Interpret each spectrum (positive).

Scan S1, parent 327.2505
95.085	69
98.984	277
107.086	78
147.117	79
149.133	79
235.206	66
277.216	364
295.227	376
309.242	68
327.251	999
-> The ion is C17H36NaO4+. This ion alone may not settle the call. Observed at 1344 s.

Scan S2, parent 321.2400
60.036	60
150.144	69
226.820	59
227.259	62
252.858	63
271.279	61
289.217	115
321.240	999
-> The ion is C18H34NaO3+. This ion alone may not settle the call. Observed at 1424 s.

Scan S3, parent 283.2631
57.070	721	C4H9+
81.070	861	C6H9+
95.086	788	C7H11+
97.101	641	C7H13+
109.101	713	C8H13+
121.101	677	C9H13+
135.117	999	C10H15+
163.148	638
247.242	705	C18H31+ (2 H2O lost)
251.201	790
-> Ion C18H35O2+, likely [M+H]+ of C18H34O2; structure open. Observed at 1344 s.

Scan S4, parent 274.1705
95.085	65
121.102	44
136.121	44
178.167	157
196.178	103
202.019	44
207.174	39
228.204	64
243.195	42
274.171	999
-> No confident match or formula. Observed at 1415 s.

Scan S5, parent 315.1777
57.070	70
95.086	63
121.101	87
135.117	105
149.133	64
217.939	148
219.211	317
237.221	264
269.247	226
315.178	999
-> By mass alone: 149.133 C11H17+, 135.117 C10H15+, 121.101 C9H13+, 95.086 C7H11+, 57.070 C4H9+. Observed at 1385 s.

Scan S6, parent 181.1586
81.070	160	C6H9+
83.086	203	C6H11+ (C6H10O lost)
95.086	156	C7H11+ (C5H10O lost)
97.065	115	C6H9O+ (C6H12 lost)
97.101	149	C7H13+ (C5H8O lost)
107.049	819
107.086	204	C8H11+ (C4H10O lost)
121.101	212	C9H13+ (C3H8O lost)
163.148	814	C12H19+ (H2O lost)
181.159	999	C12H21O+ precursor
-> The ion is C12H21O+. Observed at 1355 s.

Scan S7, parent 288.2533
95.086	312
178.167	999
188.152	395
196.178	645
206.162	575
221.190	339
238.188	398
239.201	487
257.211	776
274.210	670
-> The ion is C16H34NO3+. Observed at 1393 s.

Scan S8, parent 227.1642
69.070	447	C5H9+
81.070	544	C6H9+
83.086	622	C6H11+
93.070	376	C7H9+
95.086	730	C7H11+
97.065	331	C6H9O+
97.101	551	C7H13+
107.085	597	C8H11+
121.101	599	C9H13+
163.148	999	C12H19+ (CH2O2 + H2O lost)
-> Tentatively Brassylic acid, O=C(O)CCCCCCCCCCCC(=O)O or a related isomer (C13H24O4, [M+H-H2O]+). Observed at 1358 s.
Candidates for C13H24O4 [M+H-H2O]+, with the chance of each: Brassylic acid, O=C(O)CCCCCCCCCCCC(=O)O, p=64%; none of these, p=36%

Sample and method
Source given for the study: environmental samples
Material: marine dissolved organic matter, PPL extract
Method: laboratory 24
Extract: PPL solid-phase extraction
Title: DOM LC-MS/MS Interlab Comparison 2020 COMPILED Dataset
